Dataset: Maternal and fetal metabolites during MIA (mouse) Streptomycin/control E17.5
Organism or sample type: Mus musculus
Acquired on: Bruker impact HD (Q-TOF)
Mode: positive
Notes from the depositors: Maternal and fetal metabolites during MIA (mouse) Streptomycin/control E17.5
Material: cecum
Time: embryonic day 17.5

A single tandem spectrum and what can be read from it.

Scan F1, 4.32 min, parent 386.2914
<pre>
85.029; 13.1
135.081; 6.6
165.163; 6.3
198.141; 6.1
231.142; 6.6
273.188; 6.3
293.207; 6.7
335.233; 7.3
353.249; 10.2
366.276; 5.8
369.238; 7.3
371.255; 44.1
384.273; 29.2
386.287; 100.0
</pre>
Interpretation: No confident formula. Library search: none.
